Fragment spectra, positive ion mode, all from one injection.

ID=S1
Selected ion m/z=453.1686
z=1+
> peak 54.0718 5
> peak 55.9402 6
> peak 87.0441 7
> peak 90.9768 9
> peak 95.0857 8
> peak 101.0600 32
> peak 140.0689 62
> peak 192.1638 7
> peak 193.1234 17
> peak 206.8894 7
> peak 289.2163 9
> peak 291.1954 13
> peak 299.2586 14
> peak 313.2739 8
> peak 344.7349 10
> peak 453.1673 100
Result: By mass alone: 101.0600 C5H9O2+, 95.0857 C7H11+, 87.0441 C4H7O2+. Observed at 4.8 min.

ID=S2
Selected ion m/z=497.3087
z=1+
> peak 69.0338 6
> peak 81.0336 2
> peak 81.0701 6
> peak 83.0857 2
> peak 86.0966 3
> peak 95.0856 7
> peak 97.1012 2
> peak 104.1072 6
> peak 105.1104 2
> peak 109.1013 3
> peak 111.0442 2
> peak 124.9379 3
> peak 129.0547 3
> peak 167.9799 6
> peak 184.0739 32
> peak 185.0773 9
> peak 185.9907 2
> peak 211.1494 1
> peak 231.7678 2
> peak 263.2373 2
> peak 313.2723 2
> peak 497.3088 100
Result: By mass alone: 129.0547 C6H9O3+, 111.0442 C6H7O2+, 109.1013 C8H13+, 104.1072 C5H14NO+, 97.1012 C7H13+, 95.0856 C7H11+, 86.0966 C5H12N+, 83.0857 C6H11+, 81.0701 C6H9+, 81.0336 C5H5O+, 69.0338 C4H5O+. Possible markers: 104.1072 (choline). Observed at 5.1 min.

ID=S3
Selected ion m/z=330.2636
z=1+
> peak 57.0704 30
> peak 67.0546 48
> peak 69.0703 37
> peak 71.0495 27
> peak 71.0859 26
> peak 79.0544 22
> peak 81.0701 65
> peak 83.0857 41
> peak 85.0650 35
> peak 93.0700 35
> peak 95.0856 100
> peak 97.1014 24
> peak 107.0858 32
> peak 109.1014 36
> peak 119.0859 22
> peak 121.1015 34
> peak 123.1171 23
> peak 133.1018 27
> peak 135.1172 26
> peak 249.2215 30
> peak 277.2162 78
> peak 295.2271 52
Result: Tentatively CCCCCC1OC1CC1OC1CCCCCCCC(=O)O or a related isomer (C18H32O4, [M+NH4]+). (p = 0.51). Observed at 5.2 min.
Candidates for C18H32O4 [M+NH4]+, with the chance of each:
CCCCCC1OC1CC1OC1CCCCCCCC(=O)O, p=0.41
other, p=0.59
Peaks:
57.0704: C4H9+
67.0546: C5H7+
69.0703: C5H9+
71.0495: C4H7O+
71.0859: C5H11+
79.0544: C6H7+
81.0701: C6H9+
83.0857: C6H11+
85.0650: C5H9O+
93.0700: C7H9+
95.0856: C7H11+
97.1014: C7H13+
107.0858: C8H11+
109.1014: C8H13+
119.0859: C9H11+
121.1015: C9H13+
123.1171: C9H15+
133.1018: C10H13+
135.1172: C10H15+
249.2215: C17H29O+ (loss of CH7NO3)
277.2162: C18H29O2+ (loss of 2 H2O + NH3)
295.2271: C18H31O3+ (loss of H2O + NH3)

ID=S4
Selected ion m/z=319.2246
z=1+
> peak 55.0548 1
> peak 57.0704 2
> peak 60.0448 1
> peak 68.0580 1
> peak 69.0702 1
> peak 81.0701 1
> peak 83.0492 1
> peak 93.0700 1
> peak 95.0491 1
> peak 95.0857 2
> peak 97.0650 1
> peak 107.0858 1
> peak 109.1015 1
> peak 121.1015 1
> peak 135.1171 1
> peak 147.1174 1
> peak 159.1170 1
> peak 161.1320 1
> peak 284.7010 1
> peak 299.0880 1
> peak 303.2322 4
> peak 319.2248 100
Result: Ion formula C18H32NaO3+; adduct and structure open. This ion alone may not settle the call. (p = 0.98). Observed at 5.2 min.
Peaks:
55.0548: C4H7+
57.0704: C4H9+
69.0702: C5H9+
81.0701: C6H9+
83.0492: C5H7O+
93.0700: C7H9+
95.0491: C6H7O+
95.0857: C7H11+
97.0650: C6H9O+
107.0858: C8H11+
109.1015: C8H13+
121.1015: C9H13+
135.1171: C10H15+
147.1174: C11H15+
159.1170: C12H15+
161.1320: C12H17+
319.2248: C18H32NaO3+ (precursor)

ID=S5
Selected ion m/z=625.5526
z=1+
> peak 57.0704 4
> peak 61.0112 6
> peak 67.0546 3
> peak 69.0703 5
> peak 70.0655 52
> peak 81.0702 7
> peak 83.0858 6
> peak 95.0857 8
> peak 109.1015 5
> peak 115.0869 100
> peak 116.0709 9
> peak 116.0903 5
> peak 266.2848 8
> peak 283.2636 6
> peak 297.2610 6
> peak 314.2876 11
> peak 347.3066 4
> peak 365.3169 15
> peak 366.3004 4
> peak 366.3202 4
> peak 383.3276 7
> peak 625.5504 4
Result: Tentatively CCCCCCCCCCCCCCCCCC(=O)OC(CCCCCC)CCCCCCC(=O)NC(CCCN)C(=O)O or a related isomer (C37H72N2O5, [M+H]+). Likely class: Carboxylic acids and derivatives. (p = 0.52). Observed at 5.8 min.
Peaks:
69.0703: C5H9+
70.0655: C4H8N+
81.0702: C6H9+
83.0858: C6H11+
95.0857: C7H11+
109.1015: C8H13+
115.0869: C5H11N2O+
116.0709: C5H10NO2+
266.2848: C18H36N+
283.2636: C18H35O2+
365.3169: C22H41N2O2+
383.3276: C22H43N2O3+
625.5504: C37H73N2O5+ (precursor)

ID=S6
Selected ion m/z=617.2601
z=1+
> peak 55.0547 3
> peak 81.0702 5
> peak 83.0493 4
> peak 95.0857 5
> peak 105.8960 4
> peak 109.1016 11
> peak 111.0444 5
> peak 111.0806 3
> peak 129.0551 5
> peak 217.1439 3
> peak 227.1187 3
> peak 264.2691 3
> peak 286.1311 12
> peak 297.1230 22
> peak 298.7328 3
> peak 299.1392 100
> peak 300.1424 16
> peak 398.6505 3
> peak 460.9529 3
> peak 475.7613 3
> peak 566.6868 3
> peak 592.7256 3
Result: Ion formula probably C33H37N4O8+. Likely class: Tetrapyrroles and derivatives. (p = 0.70). Observed at 6.0 min.
Peaks:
81.0702: C6H9+
95.0857: C7H11+
109.1016: C8H13+
111.0444: C6H7O2+
129.0551: C6H9O3+
286.1311: C16H18N2O3+•
297.1230: C17H17N2O3+
299.1392: C17H19N2O3+

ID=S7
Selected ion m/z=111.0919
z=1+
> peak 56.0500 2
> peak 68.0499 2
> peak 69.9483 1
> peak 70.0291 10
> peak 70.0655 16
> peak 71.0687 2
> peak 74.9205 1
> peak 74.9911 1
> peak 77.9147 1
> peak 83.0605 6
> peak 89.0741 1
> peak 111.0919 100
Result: Ion formula C6H11N2+; adduct and structure open. This scan alone may not settle the call. (p = 0.95). Observed at 6.0 min.
Peaks:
56.0500: C3H6N+ (loss of C3H5N)
68.0499: C4H6N+ (loss of C2H5N)
70.0655: C4H8N+ (loss of C2H3N)
83.0605: C4H7N2+ (loss of C2H4)
111.0919: C6H11N2+ (precursor)

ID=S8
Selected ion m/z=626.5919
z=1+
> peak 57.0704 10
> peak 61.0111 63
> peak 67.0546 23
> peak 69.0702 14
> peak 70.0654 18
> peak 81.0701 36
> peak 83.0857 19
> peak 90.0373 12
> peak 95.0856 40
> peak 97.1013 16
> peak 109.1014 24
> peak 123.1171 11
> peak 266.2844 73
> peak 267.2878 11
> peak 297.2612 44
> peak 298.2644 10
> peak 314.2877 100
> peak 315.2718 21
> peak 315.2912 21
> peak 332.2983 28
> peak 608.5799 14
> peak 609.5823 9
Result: Ion formula probably C39H80NO2S+. (p = 0.59). Observed at 6.1 min.
Candidates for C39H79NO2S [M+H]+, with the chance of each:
CCCCCCCCCCCCCCCCCCCC(=O)NC(CSC)C(O)CCCCCCCCCCCCCCC (in silico), p=0.12
other, p=0.88
Peaks:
57.0704: C4H9+
61.0111: C2H5S+
67.0546: C5H7+
69.0702: C5H9+
70.0654: C4H8N+
81.0701: C6H9+
83.0857: C6H11+
90.0373: C3H8NS+
95.0856: C7H11+
97.1013: C7H13+
109.1014: C8H13+
123.1171: C9H15+
266.2844: C18H36N+
297.2612: C19H37S+
314.2877: C19H40NS+
315.2718: C19H39OS+
332.2983: C19H42NOS+
608.5799: C39H78NOS+ (loss of H2O)

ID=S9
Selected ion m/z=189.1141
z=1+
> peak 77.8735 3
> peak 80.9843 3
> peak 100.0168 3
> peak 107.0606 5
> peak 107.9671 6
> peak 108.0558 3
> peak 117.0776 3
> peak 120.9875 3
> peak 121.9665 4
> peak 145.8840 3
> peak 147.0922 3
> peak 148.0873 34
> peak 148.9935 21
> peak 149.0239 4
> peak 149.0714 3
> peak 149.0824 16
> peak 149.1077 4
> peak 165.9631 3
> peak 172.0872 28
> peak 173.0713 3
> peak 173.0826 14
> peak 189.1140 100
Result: Ion formula probably C10H13N4+. This scan alone may not settle the call. (p = 0.81). Observed at 6.4 min.
Peaks:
107.0606: C6H7N2+ (loss of C4H6N2)
108.0558: C5H6N3+ (loss of C5H7N)
147.0922: C9H11N2+ (loss of CH2N2)
148.0873: C8H10N3+ (loss of C2H3N)
149.0824: C7H9N4+ (loss of C3H4)
149.1077: C9H13N2+ (loss of CN2)
172.0872: C10H10N3+ (loss of NH3)
173.0826: C9H9N4+ (loss of CH4)
189.1140: C10H13N4+ (precursor)

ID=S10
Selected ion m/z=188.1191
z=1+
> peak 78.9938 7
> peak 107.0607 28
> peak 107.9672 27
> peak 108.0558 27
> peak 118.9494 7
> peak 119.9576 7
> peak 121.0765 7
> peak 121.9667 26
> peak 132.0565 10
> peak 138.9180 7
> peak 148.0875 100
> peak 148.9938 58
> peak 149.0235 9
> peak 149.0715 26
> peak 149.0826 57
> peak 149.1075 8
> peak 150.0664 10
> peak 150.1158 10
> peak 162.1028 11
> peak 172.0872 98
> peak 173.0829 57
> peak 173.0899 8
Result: Ion formula probably C11H14N3+. This spectrum alone may not be enough to confirm it. Observed at 6.6 min.

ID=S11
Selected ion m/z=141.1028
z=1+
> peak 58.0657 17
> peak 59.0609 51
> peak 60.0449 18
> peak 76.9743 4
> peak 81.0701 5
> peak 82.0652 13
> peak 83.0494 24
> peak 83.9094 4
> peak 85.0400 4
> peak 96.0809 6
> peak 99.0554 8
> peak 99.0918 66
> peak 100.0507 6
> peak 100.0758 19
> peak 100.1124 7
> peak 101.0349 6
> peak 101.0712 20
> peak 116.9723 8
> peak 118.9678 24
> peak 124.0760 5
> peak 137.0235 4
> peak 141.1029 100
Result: Ion C7H13N2O+, likely [M+H]+ of C7H12N2O; structure open. (p = 0.82). Observed at 6.6 min.
Peaks:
58.0657: C3H8N+ (loss of C4H5NO)
59.0609: C2H7N2+ (loss of C5H6O)
60.0449: C2H6NO+ (loss of C5H7N)
81.0701: C6H9+ (loss of CH4N2O)
82.0652: C5H8N+ (loss of C2H5NO)
83.0494: C5H7O+ (loss of C2H6N2)
85.0400: C3H5N2O+ (loss of C4H8)
96.0809: C6H10N+ (loss of CH3NO)
99.0554: C4H7N2O+ (loss of C3H6)
99.0918: C5H11N2+ (loss of C2H2O)
100.0758: C5H10NO+ (loss of C2H3N)
101.0712: C4H9N2O+ (loss of C3H4)
124.0760: C7H10NO+ (loss of NH3)
141.1029: C7H13N2O+ (precursor)

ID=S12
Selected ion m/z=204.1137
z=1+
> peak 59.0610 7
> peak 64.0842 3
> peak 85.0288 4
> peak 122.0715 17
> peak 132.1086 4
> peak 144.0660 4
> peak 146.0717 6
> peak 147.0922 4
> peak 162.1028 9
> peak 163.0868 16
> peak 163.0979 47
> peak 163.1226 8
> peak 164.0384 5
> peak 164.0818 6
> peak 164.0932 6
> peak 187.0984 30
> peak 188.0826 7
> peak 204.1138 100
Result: Ion formula probably C11H14N3O+. This spectrum alone may not be enough to confirm it. Observed at 6.6 min.

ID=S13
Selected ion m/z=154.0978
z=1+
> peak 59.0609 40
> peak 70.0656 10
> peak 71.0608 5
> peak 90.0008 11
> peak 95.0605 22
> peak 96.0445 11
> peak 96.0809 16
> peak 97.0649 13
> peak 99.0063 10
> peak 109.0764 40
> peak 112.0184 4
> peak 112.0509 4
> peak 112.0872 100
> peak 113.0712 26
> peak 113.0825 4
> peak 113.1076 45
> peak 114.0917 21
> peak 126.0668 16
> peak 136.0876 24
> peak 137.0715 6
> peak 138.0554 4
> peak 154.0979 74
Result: Ion C7H12N3O+, likely [M+H]+ of C7H11N3O; structure open. (p = 0.84). Observed at 6.9 min.
Candidates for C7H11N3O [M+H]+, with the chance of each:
N-Acetylhistamine, CC(=O)NCCc1c[nH]cn1, p=0.17
other, p=0.83
Peaks:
59.0609: C2H7N2+ (loss of C5H5NO)
70.0656: C4H8N+ (loss of C3H4N2O)
71.0608: C3H7N2+ (loss of C4H5NO)
95.0605: C5H7N2+ (loss of C2H5NO)
96.0445: C5H6NO+ (loss of C2H6N2)
96.0809: C6H10N+ (loss of CH2N2O)
97.0649: C6H9O+ (loss of CH3N3)
109.0764: C6H9N2+ (loss of CH3NO)
112.0509: C4H6N3O+ (loss of C3H6)
112.0872: C5H10N3+ (loss of C2H2O)
113.0712: C5H9N2O+ (loss of C2H3N)
114.0917: C6H12NO+ (loss of CN2)
126.0668: C5H8N3O+ (loss of C2H4)
136.0876: C7H10N3+ (loss of H2O)
137.0715: C7H9N2O+ (loss of NH3)
154.0979: C7H12N3O+ (precursor)

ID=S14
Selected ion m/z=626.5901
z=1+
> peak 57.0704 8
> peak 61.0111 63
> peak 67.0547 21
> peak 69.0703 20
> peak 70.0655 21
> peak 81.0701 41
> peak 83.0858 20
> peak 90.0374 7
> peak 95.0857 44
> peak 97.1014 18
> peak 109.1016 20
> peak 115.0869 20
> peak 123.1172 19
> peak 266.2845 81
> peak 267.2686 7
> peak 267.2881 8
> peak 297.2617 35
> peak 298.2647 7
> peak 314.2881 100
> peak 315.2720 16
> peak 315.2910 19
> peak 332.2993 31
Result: Ion formula probably C39H80NO2S+. (p = 0.59). Observed at 7.0 min.
Candidates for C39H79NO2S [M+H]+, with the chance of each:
CCCCCCCCCCCCCCCCCCCC(=O)NC(CSC)C(O)CCCCCCCCCCCCCCC (in silico), p=0.12
other, p=0.88
Peaks:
57.0704: C4H9+
61.0111: C2H5S+
67.0547: C5H7+
69.0703: C5H9+
70.0655: C4H8N+
81.0701: C6H9+
83.0858: C6H11+
90.0374: C3H8NS+
95.0857: C7H11+
97.1014: C7H13+
109.1016: C8H13+
123.1172: C9H15+
266.2845: C18H36N+
267.2686: C18H35O+
297.2617: C19H37S+
314.2881: C19H40NS+
315.2720: C19H39OS+
332.2993: C19H42NOS+

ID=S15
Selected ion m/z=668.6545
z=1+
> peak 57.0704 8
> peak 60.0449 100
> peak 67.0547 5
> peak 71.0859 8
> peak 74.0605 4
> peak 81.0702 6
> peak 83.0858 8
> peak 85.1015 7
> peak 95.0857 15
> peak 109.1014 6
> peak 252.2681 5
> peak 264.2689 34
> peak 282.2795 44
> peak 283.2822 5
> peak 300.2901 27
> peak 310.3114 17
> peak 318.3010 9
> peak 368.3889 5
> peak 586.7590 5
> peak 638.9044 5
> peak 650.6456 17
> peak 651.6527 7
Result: Likely the lipid Cer 42:0;O3 (C42H85NO4, [M+H]+). (p = 0.71). Observed at 7.0 min.
Peaks:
57.0704: C4H9+
60.0449: C2H6NO+
67.0547: C5H7+
71.0859: C5H11+
74.0605: C3H8NO+
81.0702: C6H9+
83.0858: C6H11+
85.1015: C6H13+
95.0857: C7H11+
109.1014: C8H13+
252.2681: C17H34N+
264.2689: C18H34N+
282.2795: C18H36NO+
300.2901: C18H38NO2+
310.3114: C20H40NO+
318.3010: C18H40NO3+
368.3889: C24H50NO+
650.6456: C42H84NO3+ (loss of H2O)

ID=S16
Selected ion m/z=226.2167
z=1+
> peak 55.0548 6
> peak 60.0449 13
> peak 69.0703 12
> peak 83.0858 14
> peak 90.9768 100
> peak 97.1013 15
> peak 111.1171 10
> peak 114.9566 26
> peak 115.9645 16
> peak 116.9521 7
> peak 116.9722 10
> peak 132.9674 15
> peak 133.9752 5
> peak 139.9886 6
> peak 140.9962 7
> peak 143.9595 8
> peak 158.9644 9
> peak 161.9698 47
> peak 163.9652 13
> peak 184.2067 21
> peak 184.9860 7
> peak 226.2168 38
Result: Reads as inorganic or metal-containing ion. This scan alone may not settle the call. (p = 0.78). Observed at 7.0 min.

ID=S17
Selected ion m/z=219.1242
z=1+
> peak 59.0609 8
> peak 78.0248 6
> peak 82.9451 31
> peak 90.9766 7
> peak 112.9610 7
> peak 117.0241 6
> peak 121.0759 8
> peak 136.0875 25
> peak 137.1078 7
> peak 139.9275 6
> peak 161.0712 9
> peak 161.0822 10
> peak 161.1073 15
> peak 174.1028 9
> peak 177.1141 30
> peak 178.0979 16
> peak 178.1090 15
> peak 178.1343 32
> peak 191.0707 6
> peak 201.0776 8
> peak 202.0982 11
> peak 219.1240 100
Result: Ion formula C11H15N4O+; adduct and structure open. This scan alone may not settle the call. (p = 0.94). Observed at 7.6 min.
Peaks:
59.0609: C2H7N2+
121.0759: C7H9N2+ (loss of C4H6N2O)
136.0875: C7H10N3+ (loss of C4H5NO)
137.1078: C8H13N2+ (loss of C3H2N2O)
161.0712: C9H9N2O+ (loss of C2H6N2)
161.0822: C8H9N4+ (loss of C3H6O)
161.1073: C10H13N2+ (loss of CH2N2O)
174.1028: C10H12N3+ (loss of CH3NO)
178.0979: C9H12N3O+ (loss of C2H3N)
202.0982: C11H12N3O+ (loss of NH3)
219.1240: C11H15N4O+ (precursor)

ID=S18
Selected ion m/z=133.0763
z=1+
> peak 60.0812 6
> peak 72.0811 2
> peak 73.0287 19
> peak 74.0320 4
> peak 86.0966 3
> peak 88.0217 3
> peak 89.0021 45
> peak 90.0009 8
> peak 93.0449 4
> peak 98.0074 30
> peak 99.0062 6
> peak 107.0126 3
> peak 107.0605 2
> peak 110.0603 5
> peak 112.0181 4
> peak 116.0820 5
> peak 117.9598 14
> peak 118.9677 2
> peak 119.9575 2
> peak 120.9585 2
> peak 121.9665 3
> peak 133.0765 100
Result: By mass alone: 93.0449 C5H5N2+. Observed at 7.7 min.

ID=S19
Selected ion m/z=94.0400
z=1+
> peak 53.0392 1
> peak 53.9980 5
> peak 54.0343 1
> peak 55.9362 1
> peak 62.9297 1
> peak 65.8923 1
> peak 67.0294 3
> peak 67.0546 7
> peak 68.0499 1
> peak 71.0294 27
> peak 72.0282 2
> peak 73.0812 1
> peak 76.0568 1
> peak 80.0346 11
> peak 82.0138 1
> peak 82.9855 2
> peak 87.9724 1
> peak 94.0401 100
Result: Precursor loses HCN to 67.0294. By mass alone: 67.0294 C3H3N2+. Observed at 7.9 min.

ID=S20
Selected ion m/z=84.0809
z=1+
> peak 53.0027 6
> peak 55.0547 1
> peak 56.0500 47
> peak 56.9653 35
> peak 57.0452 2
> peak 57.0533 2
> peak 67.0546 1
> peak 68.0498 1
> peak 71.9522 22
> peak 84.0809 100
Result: Ion formula C5H10N+; adduct and structure open. Observed at 8.0 min.

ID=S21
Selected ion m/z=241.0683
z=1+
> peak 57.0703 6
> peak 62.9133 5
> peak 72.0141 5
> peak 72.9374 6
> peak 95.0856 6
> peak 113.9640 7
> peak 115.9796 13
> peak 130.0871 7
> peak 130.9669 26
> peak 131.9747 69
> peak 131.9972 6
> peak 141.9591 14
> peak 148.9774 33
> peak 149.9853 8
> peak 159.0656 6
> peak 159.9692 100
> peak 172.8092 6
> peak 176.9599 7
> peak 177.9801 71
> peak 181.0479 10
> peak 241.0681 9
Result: Ion formula C9H14NaO6+; adduct and structure open. Some main peaks are unassigned, so the spectrum may be mixed. Observed at 8.1 min.

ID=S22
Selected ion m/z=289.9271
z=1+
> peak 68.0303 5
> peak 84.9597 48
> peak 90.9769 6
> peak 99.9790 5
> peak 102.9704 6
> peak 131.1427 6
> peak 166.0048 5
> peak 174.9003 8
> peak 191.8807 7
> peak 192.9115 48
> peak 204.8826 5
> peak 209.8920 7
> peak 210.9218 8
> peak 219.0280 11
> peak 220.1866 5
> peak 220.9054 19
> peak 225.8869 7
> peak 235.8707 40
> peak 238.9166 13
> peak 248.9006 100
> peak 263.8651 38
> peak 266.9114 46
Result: Reads as inorganic or metal-containing ion. (p = 0.80). Observed at 8.2 min.

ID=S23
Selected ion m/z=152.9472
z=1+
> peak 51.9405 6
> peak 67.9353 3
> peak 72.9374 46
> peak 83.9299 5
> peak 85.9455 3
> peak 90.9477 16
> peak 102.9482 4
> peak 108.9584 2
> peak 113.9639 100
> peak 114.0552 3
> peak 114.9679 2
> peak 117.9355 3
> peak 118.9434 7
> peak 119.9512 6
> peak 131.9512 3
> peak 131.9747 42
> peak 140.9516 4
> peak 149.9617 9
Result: Reads as inorganic or metal-containing ion. (p = 0.80). Observed at 8.2 min.

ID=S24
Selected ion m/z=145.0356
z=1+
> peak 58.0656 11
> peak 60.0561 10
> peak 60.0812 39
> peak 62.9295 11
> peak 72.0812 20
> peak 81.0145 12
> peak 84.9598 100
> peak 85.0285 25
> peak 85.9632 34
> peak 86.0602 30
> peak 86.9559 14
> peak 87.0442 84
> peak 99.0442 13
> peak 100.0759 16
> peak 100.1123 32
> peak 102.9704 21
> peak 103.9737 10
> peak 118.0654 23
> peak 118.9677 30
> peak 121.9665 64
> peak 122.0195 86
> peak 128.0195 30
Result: By mass alone: 99.0442 C5H7O2+, 87.0442 C4H7O2+, 85.0285 C4H5O2+. Possible markers: 85.0285 (the acylcarnitine marker). Observed at 8.3 min.

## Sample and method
Source: Mus musculus
Acquired on: Q Exactive
Run details: time: 10 weeks; material: blood plasma
Data set: 2018 Mouse intermittent hypoxia (IH) - Blood plasma
